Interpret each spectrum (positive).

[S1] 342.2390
'70.0651': 100.00 C4H8N+
'72.0807': 11.72 C4H10N+
'141.1022': 26.15 C7H13N2O+
'169.0973': 6.74 C8H13N2O2+
'169.1336': 3.92
'174.1490': 8.81 C9H20NO2+
'271.2020': 18.33 C14H27N2O3+ loss of C3H5NO
-> C17H32N3O4+; most likely C17H31N3O4 as [M+H]+. No structure assigned. RT = 5.4 min.
Ranked candidates for C17H31N3O4 [M+H]+: diprotin A, CCC(C)C(N)C(=O)N1CCCC1C(=O)NC(C(=O)O)C(C)CC 0.20; none of these 0.80

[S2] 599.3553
'86.0962': 86.28 C5H12N+
'116.0707': 30.03 C5H10NO2+
'159.0918': 100.00 C10H11N2+
'166.0866': 44.02 C9H12NO2+
'167.0898': 15.60
'199.1808': 82.18 C11H23N2O+
'227.1760': 62.65 C12H23N2O2+
'230.1301': 23.10 C15H18O2+•
'258.1246': 39.77 C14H16N3O2+
'285.1245': 25.93 C16H17N2O3+
'298.2137': 71.09
'302.1511': 20.43
'456.2972': 20.43 C25H38N5O3+
'484.2939': 23.00
-> Tentative composition C31H47N6O6+. RT = 5.3 min

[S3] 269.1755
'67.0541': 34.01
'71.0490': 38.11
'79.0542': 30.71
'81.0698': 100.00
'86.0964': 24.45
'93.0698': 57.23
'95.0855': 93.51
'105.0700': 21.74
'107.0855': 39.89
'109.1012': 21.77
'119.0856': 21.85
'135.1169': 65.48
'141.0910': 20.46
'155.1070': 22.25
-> Low-mass fragments fit 155.1070 C9H15O2+, 141.0910 C8H13O2+, 135.1169 C10H15+, 119.0856 C9H11+, 109.1012 C8H13+, 107.0855 C8H11+, 105.0700 C8H9+, 95.0855 C7H11+, 93.0698 C7H9+, 86.0964 C5H12N+, 81.0698 C6H9+, 79.0542 C6H7+, 71.0490 C4H7O+, 67.0541 C5H7+. Often a marker: 86.0964 (leucine or isoleucine immonium); isomers are possible. RT = 5.6 min

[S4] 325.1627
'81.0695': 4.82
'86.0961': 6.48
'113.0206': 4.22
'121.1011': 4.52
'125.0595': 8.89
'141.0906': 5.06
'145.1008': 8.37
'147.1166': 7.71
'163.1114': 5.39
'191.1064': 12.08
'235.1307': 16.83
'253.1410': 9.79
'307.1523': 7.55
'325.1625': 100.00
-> Mass differences fit H2O to 307.1523. Low-mass fragments fit 147.1166 C11H15+, 145.1008 C11H13+, 121.1011 C9H13+, 86.0961 C5H12N+, 81.0695 C6H9+. Often a marker: 86.0961 (leucine or isoleucine immonium); isomers are possible. RT = 5.8 min

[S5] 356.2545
'69.0698': 8.82 C5H9+
'70.0651': 8.92 C4H8N+
'72.0807': 9.00 C4H10N+
'84.0807': 14.84 C5H10N+
'86.0963': 33.13 C5H12N+
'98.0964': 22.88 C6H12N+
'102.0913': 20.35 C5H12NO+
'154.1589': 100.00 C10H20N+
'186.1278': 5.84 C13H16N+
'197.1648': 26.71 C11H21N2O+
'201.1231': 5.79 C9H17N2O3+
'211.1805': 31.03 C12H23N2O+
'239.1753': 16.21 C13H23N2O2+
'243.1703': 83.59 C12H23N2O3+
-> C18H34N3O4+; most likely C18H33N3O4 as [M+H]+. No structure assigned. Class: Carboxylic acids and derivatives. RT = 5.2 min

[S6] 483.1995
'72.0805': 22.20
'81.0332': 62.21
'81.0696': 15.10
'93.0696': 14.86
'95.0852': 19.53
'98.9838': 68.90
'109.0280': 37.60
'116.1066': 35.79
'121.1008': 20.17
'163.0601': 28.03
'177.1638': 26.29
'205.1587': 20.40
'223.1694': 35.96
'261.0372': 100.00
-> Low-mass fragments fit 121.1008 C9H13+, 95.0852 C7H11+, 93.0696 C7H9+, 81.0696 C6H9+, 72.0805 C4H10N+. RT = 6.2 min

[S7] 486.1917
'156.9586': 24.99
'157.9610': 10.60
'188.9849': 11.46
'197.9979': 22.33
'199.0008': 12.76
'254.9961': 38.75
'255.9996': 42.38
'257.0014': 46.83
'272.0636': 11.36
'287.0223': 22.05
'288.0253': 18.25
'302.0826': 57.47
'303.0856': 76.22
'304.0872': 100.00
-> Candidate ion formulas, none certain: C21H32N3O8S+, score 0.14. RT = 5.5 min

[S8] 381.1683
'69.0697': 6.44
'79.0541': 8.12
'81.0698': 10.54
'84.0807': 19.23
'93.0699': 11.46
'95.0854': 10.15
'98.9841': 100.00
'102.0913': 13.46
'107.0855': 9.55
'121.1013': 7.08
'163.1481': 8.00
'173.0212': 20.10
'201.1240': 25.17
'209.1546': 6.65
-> Low-mass fragments fit 163.1481 C12H19+, 121.1013 C9H13+, 107.0855 C8H11+, 102.0913 C5H12NO+, 95.0854 C7H11+, 93.0699 C7H9+, 84.0807 C5H10N+, 81.0698 C6H9+, 79.0541 C6H7+, 69.0697 C5H9+. Often a marker: 84.0807 (lysine or pipecolate immonium); isomers are possible. RT = 5.8 min

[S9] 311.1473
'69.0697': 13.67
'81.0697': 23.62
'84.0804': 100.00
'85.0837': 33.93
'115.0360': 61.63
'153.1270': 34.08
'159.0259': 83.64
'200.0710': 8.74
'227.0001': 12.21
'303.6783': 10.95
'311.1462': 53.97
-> Low-mass fragments fit 84.0804 C5H10N+, 81.0697 C6H9+, 69.0697 C5H9+. Often a marker: 84.0804 (lysine or pipecolate immonium); isomers are possible. RT = 5.7 min

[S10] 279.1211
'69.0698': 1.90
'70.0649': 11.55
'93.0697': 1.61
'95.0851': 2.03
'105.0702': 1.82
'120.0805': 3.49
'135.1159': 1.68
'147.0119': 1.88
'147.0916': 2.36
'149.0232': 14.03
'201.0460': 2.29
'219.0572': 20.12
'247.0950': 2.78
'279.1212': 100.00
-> Mass differences fit CH4O to 247.0950. Low-mass fragments fit 147.0916 C9H11N2+, 120.0805 C8H10N+, 105.0702 C8H9+, 95.0851 C7H11+, 93.0697 C7H9+, 70.0649 C4H8N+, 69.0698 C5H9+. Often a marker: 120.0805 (phenylalanine immonium), 70.0649 (proline immonium); isomers are possible. RT = 5.5 min

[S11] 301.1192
'67.0541': 5.62 C5H7+
'84.0807': 10.17 C5H10N+
'136.0759': 5.18 C8H10NO+
'187.0865': 5.25 C11H11N2O+
'198.0790': 6.54
'210.0921': 10.75 C14H12NO+ loss of C2H5NO3
'212.0955': 13.50 C13H12N2O+•
'213.1030': 19.65 C13H13N2O+ loss of C3H4O3
'226.0745': 13.33 C13H10N2O2+•
'227.1187': 36.43 C14H15N2O+ loss of C2H2O3
'240.0905': 19.30 C14H12N2O2+•
'241.0981': 76.90 C14H13N2O2+ loss of C2H4O2
'255.1138': 100.00 C15H15N2O2+ loss of CH2O2
'283.1091': 37.26
-> C16H17N2O4+; most likely C16H16N2O4 as [M+H]+. No structure assigned. RT = 5.6 min

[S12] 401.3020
'72.0806': 21.39 C4H10N+
'84.0805': 100.00 C5H10N+
'86.0961': 12.84 C5H12N+
'102.0911': 7.58 C5H12NO+
'127.0865': 5.07 C6H11N2O+
'130.0861': 12.45 C6H12NO2+
'141.1022': 6.94 C7H13N2O+
'169.0975': 5.17 C8H13N2O2+
'186.1238': 32.81
'188.1646': 8.87 C10H22NO2+
'200.1392': 5.79
'201.1236': 14.76 C9H17N2O3+
'384.2761': 9.87 C21H38NO5+ loss of NH3
'401.3031': 8.95 precursor
-> C21H41N2O5+; most likely C21H40N2O5 as [M+H]+. No structure assigned. RT = 6.3 min.
Ranked candidates for C21H40N2O5 [M+H]+: NCCCCC(NC(=O)CCCCCCCCCCCCCC(=O)O)C(=O)O (in silico) 0.13; CCCCCCCCCCCC(=O)OCCC(=O)NC(CCCCN)C(=O)O (in silico) 0.03; none of these 0.84

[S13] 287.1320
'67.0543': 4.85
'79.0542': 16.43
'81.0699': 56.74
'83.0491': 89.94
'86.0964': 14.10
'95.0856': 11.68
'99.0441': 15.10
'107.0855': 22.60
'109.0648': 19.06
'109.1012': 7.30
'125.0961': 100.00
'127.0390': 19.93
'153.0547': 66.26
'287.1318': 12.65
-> Low-mass fragments fit 153.0547 C8H9O3+, 127.0390 C6H7O3+, 125.0961 C8H13O+, 109.1012 C8H13+, 109.0648 C7H9O+, 107.0855 C8H11+, 99.0441 C5H7O2+, 95.0856 C7H11+, 86.0964 C5H12N+, 83.0491 C5H7O+, 81.0699 C6H9+, 79.0542 C6H7+. RT = 5.6 min

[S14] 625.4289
'84.0807': 18.20 C5H10N+
'86.0963': 40.94 C5H12N+
'129.1021': 100.00 C6H13N2O+
'197.1649': 8.92 C11H21N2O+
'229.1547': 3.48
'242.1866': 37.06 C12H24N3O2+
'269.1863': 4.33 C14H25N2O3+
'270.1821': 3.49
'355.2705': 4.05 C18H35N4O3+
'357.2499': 3.40
'397.2816': 6.75 C20H37N4O4+
'492.3545': 13.33 C26H46N5O4+
'510.3645': 32.15 C26H48N5O5+
'625.4257': 4.81 precursor
-> Tentative composition C31H57N6O7+. RT = 5.7 min

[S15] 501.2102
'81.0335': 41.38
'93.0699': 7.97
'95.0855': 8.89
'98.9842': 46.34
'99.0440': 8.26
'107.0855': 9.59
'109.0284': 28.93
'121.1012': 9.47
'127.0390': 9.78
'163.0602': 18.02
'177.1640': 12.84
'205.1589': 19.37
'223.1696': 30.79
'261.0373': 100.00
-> Candidate ion formulas, none certain: C20H38O12P+, score 0.78; C25H34NaO9+, score 0.19. If right, neutral C20H37O12P, [M+H]+. If C20H38O12P+: fragment formulas: 261.0373 C6H14O9P+, 223.1696 C14H23O2+, 205.1589 C14H21O+, 177.1640 C13H21+, 163.0602 C6H11O5+, 127.0390 C6H7O3+, 121.1012 C9H13+, 109.0284 C6H5O2+, 107.0855 C8H11+, 99.0440 C5H7O2+, 98.9842 H4O4P+, 95.0855 C7H11+, 93.0699 C7H9+, 81.0335 C5H5O+. RT = 5.9 min

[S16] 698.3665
'86.0977': 24.90
'127.0881': 8.58
'129.1039': 8.78
'136.0646': 9.16
'155.0840': 40.23
'172.1114': 15.93 C12H14N+
'263.1440': 100.00 C19H19O+
'268.1714': 21.17
'325.1937': 28.00
'360.9412': 9.01
'377.9467': 10.74
'410.2852': 22.39 C30H36N+
'438.2808': 31.01
'530.3072': 33.50
-> Tentative composition C38H48N7O6+. Another ion of the same compound would help confirm this. RT = 5.8 min

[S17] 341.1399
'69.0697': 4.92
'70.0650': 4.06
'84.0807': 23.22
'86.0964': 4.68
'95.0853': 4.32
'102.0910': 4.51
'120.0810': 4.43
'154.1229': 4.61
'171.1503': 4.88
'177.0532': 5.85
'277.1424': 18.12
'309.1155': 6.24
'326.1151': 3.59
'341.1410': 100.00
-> Low-mass fragments fit 154.1229 C9H16NO+, 120.0810 C8H10N+, 95.0853 C7H11+, 86.0964 C5H12N+, 84.0807 C5H10N+, 70.0650 C4H8N+, 69.0697 C5H9+. Often a marker: 120.0810 (phenylalanine immonium), 86.0964 (leucine or isoleucine immonium), 84.0807 (lysine or pipecolate immonium); isomers are possible. RT = 5.6 min

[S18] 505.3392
'69.0699': 3.96
'86.0965': 100.00 C5H12N+
'120.0809': 89.79 C8H10N+
'132.1021': 2.99
'199.1807': 78.56 C11H23N2O+
'227.1758': 38.43 C12H23N2O2+
'233.1654': 10.11 C14H21N2O+
'261.1601': 3.68
'279.1710': 71.48 C15H23N2O3+
'329.2225': 2.03
'374.2446': 3.73
-> Tentatively CC(C)CC(N)C(=O)NC(CC(C)C)C(=O)NC(CC(C)C)C(=O)NC(Cc1ccccc1)C(=O)O or a related isomer (C27H44N4O5, [M+H]+). Class: Polypeptides. RT = 5.8 min.
Ranked candidates for C27H44N4O5 [M+H]+: CC(C)CC(N)C(=O)NC(CC(C)C)C(=O)NC(CC(C)C)C(=O)NC(Cc1ccccc1)C(=O)O 0.16; CCC(C)C(N)C(=O)NC(C(=O)NC(C(=O)NC(Cc1ccccc1)C(=O)O)C(C)CC)C(C)CC 0.06; none of these 0.78

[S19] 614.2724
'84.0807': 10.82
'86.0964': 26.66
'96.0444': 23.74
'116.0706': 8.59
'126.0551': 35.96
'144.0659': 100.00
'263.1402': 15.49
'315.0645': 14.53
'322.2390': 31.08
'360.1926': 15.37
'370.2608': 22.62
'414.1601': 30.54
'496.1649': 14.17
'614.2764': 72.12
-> Low-mass fragments fit 144.0659 C6H10NO3+, 126.0551 C6H8NO2+, 116.0706 C5H10NO2+, 96.0444 C5H6NO+, 86.0964 C5H12N+, 84.0807 C5H10N+. Often a marker: 86.0964 (leucine or isoleucine immonium); isomers are possible. RT = 6.1 min

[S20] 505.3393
'69.0697': 5.94 C5H9+
'70.0650': 19.25 C4H8N+
'74.9767': 5.20
'84.0808': 5.26 C5H10N+
'86.0963': 100.00 C5H12N+
'116.0708': 8.75 C5H10NO2+
'120.0810': 9.50 C8H10N+
'166.0884': 5.91
'199.1810': 55.13 C11H23N2O+
'201.1227': 5.95 C9H17N2O3+
'227.1761': 31.69 C12H23N2O2+
'231.1119': 5.35
'267.8014': 5.34
'279.1722': 23.75
-> Tentatively CC(C)CC(N)C(=O)NC(CC(C)C)C(=O)NC(CC(C)C)C(=O)NC(Cc1ccccc1)C(=O)O or a related isomer (C27H44N4O5, [M+H]+). Class: Polypeptides. RT = 5.7 min.
Ranked candidates for C27H44N4O5 [M+H]+: CC(C)CC(N)C(=O)NC(CC(C)C)C(=O)NC(CC(C)C)C(=O)NC(Cc1ccccc1)C(=O)O 0.15; CCC(C)C(N)C(=O)NC(C(=O)NC(C(=O)NC(Cc1ccccc1)C(=O)O)C(C)CC)C(C)CC 0.06; none of these 0.79

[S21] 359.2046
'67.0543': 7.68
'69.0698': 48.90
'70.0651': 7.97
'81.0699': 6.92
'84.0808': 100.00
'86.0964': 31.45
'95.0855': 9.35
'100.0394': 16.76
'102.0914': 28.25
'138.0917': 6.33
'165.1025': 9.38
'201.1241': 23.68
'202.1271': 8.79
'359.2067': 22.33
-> Low-mass fragments fit 165.1025 C9H13N2O+, 138.0917 C8H12NO+, 102.0914 C5H12NO+, 100.0394 C4H6NO2+, 95.0855 C7H11+, 86.0964 C5H12N+, 84.0808 C5H10N+, 81.0699 C6H9+, 70.0651 C4H8N+, 69.0698 C5H9+, 67.0543 C5H7+. Often a marker: 86.0964 (leucine or isoleucine immonium), 84.0808 (lysine or pipecolate immonium); isomers are possible. Candidate ion formulas, none certain: C14H27N6O5+, score 0.32. RT = 6.2 min

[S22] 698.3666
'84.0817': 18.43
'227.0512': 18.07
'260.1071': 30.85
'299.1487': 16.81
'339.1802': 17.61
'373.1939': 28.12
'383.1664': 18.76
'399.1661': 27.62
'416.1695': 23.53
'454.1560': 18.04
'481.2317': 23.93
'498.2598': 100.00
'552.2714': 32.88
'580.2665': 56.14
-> Candidate ion formulas, none certain: C37H52N3O10+, score 0.09. RT = 6.2 min

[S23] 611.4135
'86.0969': 100.00 C5H12N+
'116.0710': 4.69 C5H10NO2+
'143.1187': 12.11 C7H15N2O+
'155.0825': 6.66 C7H11N2O2+
'171.1143': 7.97
'185.1667': 12.12
'199.1820': 6.06
'213.1612': 7.42
'215.1411': 52.93 C13H17N3+•
'239.1778': 14.60
'284.2002': 52.54 C19H26NO+
'286.1795': 64.60 C18H24NO2+
'397.2855': 14.10
'399.2647': 5.17
-> Tentative composition C30H55N6O7+. RT = 5.6 min

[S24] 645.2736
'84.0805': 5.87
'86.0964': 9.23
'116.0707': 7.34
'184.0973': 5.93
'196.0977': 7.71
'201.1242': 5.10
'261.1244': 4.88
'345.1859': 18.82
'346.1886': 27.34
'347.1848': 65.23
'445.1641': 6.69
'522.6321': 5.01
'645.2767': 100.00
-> Low-mass fragments fit 116.0707 C5H10NO2+, 86.0964 C5H12N+, 84.0805 C5H10N+. RT = 6.0 min

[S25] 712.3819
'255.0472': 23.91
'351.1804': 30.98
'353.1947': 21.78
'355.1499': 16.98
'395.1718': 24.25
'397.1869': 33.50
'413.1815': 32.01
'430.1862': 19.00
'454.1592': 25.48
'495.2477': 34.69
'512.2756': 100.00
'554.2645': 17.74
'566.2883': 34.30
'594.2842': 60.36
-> Candidate ion formulas, none certain: C38H54N3O10+, score 0.09. RT = 6.3 min

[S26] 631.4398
'84.0805': 20.30 C5H10N+
'86.0962': 5.99 C5H12N+
'100.0394': 4.06 C4H6NO2+
'102.0910': 9.33 C5H12NO+
'154.0861': 4.55 C8H12NO2+
'165.1020': 6.67 C9H13N2O+
'183.1131': 4.45 C9H15N2O2+
'201.1234': 100.00 C9H17N2O3+
'214.1803': 4.97 C12H24NO2+
'313.2133': 25.85
'319.2346': 30.83 C14H31N4O4+
'401.2402': 14.97 C18H33N4O6+
'513.3279': 4.68 C25H45N4O7+
'631.4432': 20.03 precursor
-> Tentative composition C30H59N6O8+. RT = 5.5 min

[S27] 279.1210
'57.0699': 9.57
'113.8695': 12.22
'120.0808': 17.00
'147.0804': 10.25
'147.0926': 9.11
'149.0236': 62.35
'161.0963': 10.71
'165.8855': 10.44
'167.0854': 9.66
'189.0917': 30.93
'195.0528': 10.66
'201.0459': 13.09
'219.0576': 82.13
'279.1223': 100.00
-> Low-mass fragments fit 120.0808 C8H10N+, 57.0699 C4H9+. Often a marker: 120.0808 (phenylalanine immonium); isomers are possible. RT = 6.0 min

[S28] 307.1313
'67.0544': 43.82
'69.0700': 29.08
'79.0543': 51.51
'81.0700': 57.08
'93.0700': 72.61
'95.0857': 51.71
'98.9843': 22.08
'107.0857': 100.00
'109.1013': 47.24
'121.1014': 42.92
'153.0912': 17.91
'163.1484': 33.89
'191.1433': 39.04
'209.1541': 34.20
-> Mass differences fit H3PO4 to 209.1541. Low-mass fragments fit 163.1484 C12H19+, 121.1014 C9H13+, 109.1013 C8H13+, 107.0857 C8H11+, 95.0857 C7H11+, 93.0700 C7H9+, 81.0700 C6H9+, 79.0543 C6H7+, 69.0700 C5H9+, 67.0544 C5H7+. Candidate ion formulas, none certain: C13H24O6P+, score 0.42. RT = 5.9 min

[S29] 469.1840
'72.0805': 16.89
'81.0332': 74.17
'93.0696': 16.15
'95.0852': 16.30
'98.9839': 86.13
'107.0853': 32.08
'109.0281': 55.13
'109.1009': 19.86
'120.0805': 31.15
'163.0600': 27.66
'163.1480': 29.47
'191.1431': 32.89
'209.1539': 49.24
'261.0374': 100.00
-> Low-mass fragments fit 163.1480 C12H19+, 120.0805 C8H10N+, 109.1009 C8H13+, 107.0853 C8H11+, 95.0852 C7H11+, 93.0696 C7H9+, 72.0805 C4H10N+. Often a marker: 120.0805 (phenylalanine immonium); isomers are possible. RT = 5.2 min

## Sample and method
Organism or sample type: Streptomyces coelicolor
Acquired on: Orbitrap ID-X
Preparation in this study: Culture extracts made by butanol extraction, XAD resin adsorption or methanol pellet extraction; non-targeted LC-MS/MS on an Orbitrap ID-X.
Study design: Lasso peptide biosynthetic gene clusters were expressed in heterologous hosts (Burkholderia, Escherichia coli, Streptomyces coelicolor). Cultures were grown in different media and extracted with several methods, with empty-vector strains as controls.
Sample: extract: butanol; method: Orbitrap ID-X LC-MS/MS
Study: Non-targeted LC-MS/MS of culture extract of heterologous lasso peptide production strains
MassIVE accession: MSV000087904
